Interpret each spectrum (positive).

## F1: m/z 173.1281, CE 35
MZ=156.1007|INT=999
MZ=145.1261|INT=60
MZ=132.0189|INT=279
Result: Ion formula C8H17N2O2+; adduct and structure open. This scan alone may not settle the call. Estimated probability 0.97. Observed at 709 s.
Assigned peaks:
  156.1007 C8H14NO2+ (NH3 lost)

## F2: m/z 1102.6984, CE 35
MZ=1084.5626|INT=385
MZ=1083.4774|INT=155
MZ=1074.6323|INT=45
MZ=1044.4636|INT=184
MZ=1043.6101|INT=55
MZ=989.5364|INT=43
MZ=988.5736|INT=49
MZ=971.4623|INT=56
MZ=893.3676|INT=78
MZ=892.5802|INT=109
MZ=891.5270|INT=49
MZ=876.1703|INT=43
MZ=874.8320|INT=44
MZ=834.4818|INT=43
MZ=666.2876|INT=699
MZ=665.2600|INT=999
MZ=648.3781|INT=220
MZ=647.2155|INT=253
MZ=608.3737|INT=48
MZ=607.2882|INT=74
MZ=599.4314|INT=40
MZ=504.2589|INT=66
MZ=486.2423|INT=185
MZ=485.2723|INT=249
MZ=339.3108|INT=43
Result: Tentatively Aureobasidin A, CCC(C)C1NC(=O)C2CCCN2C(=O)C(Cc2ccccc2)N(C)C(=O)C(Cc2ccccc2)NC(=O)C(C(C)C)N(C)C(=O)C(C(C)CC)OC(=O)C(C(C)(C)O)N(C)C(=O)C(CC(C)C)NC(=O)C(C(C)C)N(C)C1=O or a related isomer (C60H92N8O11, [M+H]+). The selected precursor is its M+1 isotope peak. Estimated probability 0.52. Observed at 710 s.

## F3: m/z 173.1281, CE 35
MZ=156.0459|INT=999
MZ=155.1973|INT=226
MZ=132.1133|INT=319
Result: Tentative composition C8H17N2O2+. This scan alone may not settle the call. Some main peaks are unassigned, so the spectrum may be mixed. Observed at 711 s.

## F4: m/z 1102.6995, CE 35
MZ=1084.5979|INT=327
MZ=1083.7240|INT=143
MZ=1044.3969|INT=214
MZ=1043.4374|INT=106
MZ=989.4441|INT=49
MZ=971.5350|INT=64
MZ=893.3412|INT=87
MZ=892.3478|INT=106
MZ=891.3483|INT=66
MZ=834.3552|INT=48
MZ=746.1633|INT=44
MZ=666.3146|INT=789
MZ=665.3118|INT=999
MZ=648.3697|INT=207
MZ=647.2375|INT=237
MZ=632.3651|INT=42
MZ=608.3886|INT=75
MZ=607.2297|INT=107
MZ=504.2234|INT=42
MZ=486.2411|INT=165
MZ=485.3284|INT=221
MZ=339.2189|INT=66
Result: Tentatively Aureobasidin A, CCC(C)C1NC(=O)C2CCCN2C(=O)C(Cc2ccccc2)N(C)C(=O)C(Cc2ccccc2)NC(=O)C(C(C)C)N(C)C(=O)C(C(C)CC)OC(=O)C(C(C)(C)O)N(C)C(=O)C(CC(C)C)NC(=O)C(C(C)C)N(C)C1=O or a related isomer (C60H92N8O11, [M+H]+). The selected precursor is its M+1 isotope peak. Estimated probability 0.52. Observed at 712 s.

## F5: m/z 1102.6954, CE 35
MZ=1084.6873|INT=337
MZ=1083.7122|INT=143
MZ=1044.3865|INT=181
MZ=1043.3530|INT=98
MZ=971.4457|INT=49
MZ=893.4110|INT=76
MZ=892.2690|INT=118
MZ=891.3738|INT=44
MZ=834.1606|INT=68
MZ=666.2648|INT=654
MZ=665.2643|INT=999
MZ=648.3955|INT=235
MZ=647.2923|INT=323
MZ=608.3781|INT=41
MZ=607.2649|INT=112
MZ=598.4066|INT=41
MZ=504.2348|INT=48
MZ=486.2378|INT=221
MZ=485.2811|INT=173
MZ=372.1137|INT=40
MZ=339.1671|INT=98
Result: Tentatively Aureobasidin A, CCC(C)C1NC(=O)C2CCCN2C(=O)C(Cc2ccccc2)N(C)C(=O)C(Cc2ccccc2)NC(=O)C(C(C)C)N(C)C(=O)C(C(C)CC)OC(=O)C(C(C)(C)O)N(C)C(=O)C(CC(C)C)NC(=O)C(C(C)C)N(C)C1=O or a related isomer (C60H92N8O11, [M+H]+). The selected precursor is its M+1 isotope peak. Estimated probability 0.52. Observed at 715 s.

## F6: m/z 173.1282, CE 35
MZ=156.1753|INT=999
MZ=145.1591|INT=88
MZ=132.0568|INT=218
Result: Tentative composition C8H17N2O2+. This scan alone may not settle the call. Some main peaks are unassigned, so the spectrum may be mixed. Observed at 715 s.

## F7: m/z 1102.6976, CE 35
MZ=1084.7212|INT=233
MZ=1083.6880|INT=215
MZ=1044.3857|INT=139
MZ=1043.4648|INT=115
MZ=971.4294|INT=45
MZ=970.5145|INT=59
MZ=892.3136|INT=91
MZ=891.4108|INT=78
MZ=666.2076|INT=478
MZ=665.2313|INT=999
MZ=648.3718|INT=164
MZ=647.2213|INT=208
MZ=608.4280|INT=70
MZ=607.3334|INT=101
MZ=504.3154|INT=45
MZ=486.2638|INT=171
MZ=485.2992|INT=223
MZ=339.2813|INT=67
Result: Tentatively Aureobasidin A, CCC(C)C1NC(=O)C2CCCN2C(=O)C(Cc2ccccc2)N(C)C(=O)C(Cc2ccccc2)NC(=O)C(C(C)C)N(C)C(=O)C(C(C)CC)OC(=O)C(C(C)(C)O)N(C)C(=O)C(CC(C)C)NC(=O)C(C(C)C)N(C)C1=O or a related isomer (C60H92N8O11, [M+H]+). The selected precursor is its M+1 isotope peak. Estimated probability 0.52. Observed at 717 s.

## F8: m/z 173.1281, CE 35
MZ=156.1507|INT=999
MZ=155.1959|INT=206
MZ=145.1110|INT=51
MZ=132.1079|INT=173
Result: Ion formula C8H17N2O2+; adduct and structure open. This scan alone may not settle the call. Some main peaks are unassigned, so the spectrum may be mixed. Observed at 717 s.

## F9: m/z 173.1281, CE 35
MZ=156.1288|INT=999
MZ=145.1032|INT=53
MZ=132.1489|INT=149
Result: Ion formula C8H17N2O2+; adduct and structure open. This scan alone may not settle the call. Some main peaks are unassigned, so the spectrum may be mixed. Observed at 719 s.

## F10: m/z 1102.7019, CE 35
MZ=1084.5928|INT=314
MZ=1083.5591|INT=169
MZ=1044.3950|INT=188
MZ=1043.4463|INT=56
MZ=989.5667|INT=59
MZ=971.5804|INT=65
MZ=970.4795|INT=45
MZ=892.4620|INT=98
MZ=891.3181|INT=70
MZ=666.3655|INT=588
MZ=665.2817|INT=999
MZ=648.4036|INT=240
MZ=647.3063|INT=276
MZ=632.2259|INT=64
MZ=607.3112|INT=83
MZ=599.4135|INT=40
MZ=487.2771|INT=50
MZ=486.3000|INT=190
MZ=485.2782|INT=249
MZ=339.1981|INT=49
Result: Tentatively Aureobasidin A, CCC(C)C1NC(=O)C2CCCN2C(=O)C(Cc2ccccc2)N(C)C(=O)C(Cc2ccccc2)NC(=O)C(C(C)C)N(C)C(=O)C(C(C)CC)OC(=O)C(C(C)(C)O)N(C)C(=O)C(CC(C)C)NC(=O)C(C(C)C)N(C)C1=O or a related isomer (C60H92N8O11, [M+H]+). The selected precursor is its M+1 isotope peak. Estimated probability 0.52. Observed at 719 s.

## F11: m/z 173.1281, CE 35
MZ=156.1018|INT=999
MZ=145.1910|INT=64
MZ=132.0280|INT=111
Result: Likely formula C8H16N2O2 ([M+H]+, ion C8H17N2O2+). Estimated probability 0.74. Observed at 720 s.
Assigned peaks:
  156.1018 C8H14NO2+ (NH3 lost)

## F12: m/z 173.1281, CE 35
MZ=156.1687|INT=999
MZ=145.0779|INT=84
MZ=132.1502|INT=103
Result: Ion formula C8H17N2O2+; adduct and structure open. This scan alone may not settle the call. Some main peaks are unassigned, so the spectrum may be mixed. Observed at 722 s.

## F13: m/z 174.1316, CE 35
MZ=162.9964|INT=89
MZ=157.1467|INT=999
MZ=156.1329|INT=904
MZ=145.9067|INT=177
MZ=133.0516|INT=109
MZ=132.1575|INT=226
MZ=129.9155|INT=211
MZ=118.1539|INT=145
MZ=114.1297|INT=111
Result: Ion formula C8H17N2O2+; adduct and structure open. The selected precursor is its M+1 isotope peak. Observed at 723 s.

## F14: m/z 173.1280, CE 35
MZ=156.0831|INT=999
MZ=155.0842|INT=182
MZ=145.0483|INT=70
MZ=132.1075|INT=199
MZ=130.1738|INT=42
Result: Tentative composition C8H17N2O2+. This ion alone may not settle the call. Some main peaks are unassigned, so the spectrum may be mixed. Observed at 724 s.

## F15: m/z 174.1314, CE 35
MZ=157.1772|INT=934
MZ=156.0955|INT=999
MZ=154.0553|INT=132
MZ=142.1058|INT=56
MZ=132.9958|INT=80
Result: Tentative composition C8H17N2O2+. The selected precursor is its M+1 isotope peak. Observed at 724 s.

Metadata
Study organism: Brassica oleracea var. capitata
Mass spectrometer: LTQ-FT (Thermo Fisher Scientific)
Sample: tissue: leaf; organism: Brassica oleracea var. capitata; cultivar: Teruyoshi
Study: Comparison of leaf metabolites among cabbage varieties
